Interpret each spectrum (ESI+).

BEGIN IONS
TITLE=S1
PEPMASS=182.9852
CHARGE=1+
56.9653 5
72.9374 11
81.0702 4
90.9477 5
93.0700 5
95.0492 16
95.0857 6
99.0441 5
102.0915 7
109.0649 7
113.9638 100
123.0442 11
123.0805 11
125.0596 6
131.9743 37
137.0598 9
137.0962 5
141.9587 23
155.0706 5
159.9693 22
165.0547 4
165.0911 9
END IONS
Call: Likely iron adduct ion: FeC5H7N2O2+. A better scan would help confirm this. Retention 0.6 min.

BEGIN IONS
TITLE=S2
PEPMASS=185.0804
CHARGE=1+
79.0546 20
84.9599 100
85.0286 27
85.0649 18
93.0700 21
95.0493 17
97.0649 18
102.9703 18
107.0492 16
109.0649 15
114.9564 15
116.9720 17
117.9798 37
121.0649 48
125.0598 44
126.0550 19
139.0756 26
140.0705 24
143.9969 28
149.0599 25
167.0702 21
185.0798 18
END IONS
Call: Ion C9H13O4+, likely [M+H]+ of C9H12O4; structure open. Retention 0.7 min.
Peak assignments: m/z 79.0546 C6H7+; m/z 85.0286 C4H5O2+; m/z 85.0649 C5H9O+; m/z 93.0700 C7H9+ (C2H4O4 lost); m/z 95.0493 C6H7O+ (C3H6O3 lost); m/z 97.0649 C6H9O+ (C3H4O3 lost); m/z 107.0492 C7H7O+ (C2H6O3 lost); m/z 109.0649 C7H9O+ (C2H4O3 lost); m/z 121.0649 C8H9O+ (CH2O2 + H2O lost); m/z 125.0598 C7H9O2+ (C2H4O2 lost); m/z 139.0756 C8H11O2+ (CH2O2 lost); m/z 149.0599 C9H9O2+ (2 H2O lost); m/z 167.0702 C9H11O3+ (H2O lost); m/z 185.0798 C9H13O4+ (precursor)

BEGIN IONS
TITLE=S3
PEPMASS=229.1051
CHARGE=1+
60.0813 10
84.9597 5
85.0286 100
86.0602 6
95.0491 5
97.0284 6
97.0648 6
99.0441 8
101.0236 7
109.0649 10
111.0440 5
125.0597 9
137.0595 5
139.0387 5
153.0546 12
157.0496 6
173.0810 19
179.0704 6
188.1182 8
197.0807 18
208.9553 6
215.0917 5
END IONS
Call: Ion C9H18NaO5+, likely [M+Na]+ of C9H18O5; structure open. A better scan would help confirm this. Retention 0.7 min.
Peak assignments: m/z 85.0286 C4H5O2+; m/z 95.0491 C6H7O+; m/z 97.0284 C5H5O2+; m/z 97.0648 C6H9O+; m/z 99.0441 C5H7O2+; m/z 101.0236 C4H5O3+; m/z 109.0649 C7H9O+; m/z 111.0440 C6H7O2+; m/z 125.0597 C7H9O2+; m/z 137.0595 C8H9O2+ (CH9NaO3 lost); m/z 173.0810 C8H13O4+ (CH5NaO lost)

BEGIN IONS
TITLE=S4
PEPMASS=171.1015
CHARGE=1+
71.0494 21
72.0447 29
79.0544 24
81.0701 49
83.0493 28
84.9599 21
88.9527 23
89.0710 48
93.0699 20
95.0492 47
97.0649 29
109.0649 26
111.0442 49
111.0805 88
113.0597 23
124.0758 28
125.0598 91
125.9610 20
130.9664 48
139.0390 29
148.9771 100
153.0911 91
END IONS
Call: Ion C9H15O3+, likely [M+H]+ of C9H14O3; structure open. Retention 0.6 min.
Peak assignments: m/z 71.0494 C4H7O+; m/z 79.0544 C6H7+ (C3H8O3 lost); m/z 81.0701 C6H9+ (C3H6O3 lost); m/z 83.0493 C5H7O+ (C4H8O2 lost); m/z 93.0699 C7H9+ (C2H6O3 lost); m/z 95.0492 C6H7O+ (C3H8O2 lost); m/z 97.0649 C6H9O+ (C3H6O2 lost); m/z 109.0649 C7H9O+ (C2H6O2 lost); m/z 111.0442 C6H7O2+ (C3H8O lost); m/z 111.0805 C7H11O+ (C2H4O2 lost); m/z 113.0597 C6H9O2+ (C3H6O lost); m/z 125.0598 C7H9O2+ (C2H6O lost); m/z 153.0911 C9H13O2+ (H2O lost)

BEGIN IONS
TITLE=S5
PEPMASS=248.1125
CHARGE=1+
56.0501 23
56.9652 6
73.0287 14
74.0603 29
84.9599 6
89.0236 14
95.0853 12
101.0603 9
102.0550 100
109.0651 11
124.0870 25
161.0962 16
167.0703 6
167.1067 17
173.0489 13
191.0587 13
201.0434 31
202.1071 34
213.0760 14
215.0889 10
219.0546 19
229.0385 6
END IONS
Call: Best ion formula, uncertain: C10H18NO6+. Retention 0.7 min.
Peak assignments: m/z 56.0501 C3H6N+; m/z 73.0287 C3H5O2+; m/z 74.0603 C3H8NO+; m/z 89.0236 C3H5O3+; m/z 95.0853 C7H11+; m/z 101.0603 C5H9O2+; m/z 102.0550 C4H8NO2+; m/z 109.0651 C7H9O+; m/z 167.0703 C9H11O3+ (CH7NO3 lost); m/z 202.1071 C9H16NO4+ (CH2O2 lost); m/z 213.0760 C10H13O5+ (H2O + NH3 lost)

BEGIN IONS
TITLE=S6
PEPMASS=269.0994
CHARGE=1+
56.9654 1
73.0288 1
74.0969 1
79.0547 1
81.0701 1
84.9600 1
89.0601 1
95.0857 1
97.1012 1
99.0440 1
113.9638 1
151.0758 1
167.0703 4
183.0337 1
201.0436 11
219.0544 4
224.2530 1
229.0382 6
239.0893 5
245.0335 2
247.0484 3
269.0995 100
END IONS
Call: Ion C11H18NaO6+, likely [M+Na]+ of C11H18O6; structure open. Retention 0.6 min.

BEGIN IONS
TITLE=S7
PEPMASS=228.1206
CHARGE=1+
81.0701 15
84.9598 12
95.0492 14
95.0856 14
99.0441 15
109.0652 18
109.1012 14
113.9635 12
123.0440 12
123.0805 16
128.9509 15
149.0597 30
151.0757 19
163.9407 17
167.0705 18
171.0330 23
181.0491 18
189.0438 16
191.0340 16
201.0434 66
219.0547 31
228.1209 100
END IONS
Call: Best ion formula, uncertain: C9H19NNaO4+. A better scan would help confirm this. Retention 0.7 min.

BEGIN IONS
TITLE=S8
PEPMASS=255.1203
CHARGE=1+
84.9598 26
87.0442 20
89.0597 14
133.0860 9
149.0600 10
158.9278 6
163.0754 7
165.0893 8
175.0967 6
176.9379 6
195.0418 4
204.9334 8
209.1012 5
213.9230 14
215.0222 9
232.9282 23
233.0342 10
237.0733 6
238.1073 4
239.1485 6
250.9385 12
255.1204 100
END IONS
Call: Best ion formula, uncertain: C11H20NaO5+. A better scan would help confirm this. Retention 0.6 min.

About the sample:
Sample origin: Homo sapiens
Acquired on: Q Exactive
Material: oral cavity swab
Time: day 2
Extract: ethanol-water (9:1)
Method: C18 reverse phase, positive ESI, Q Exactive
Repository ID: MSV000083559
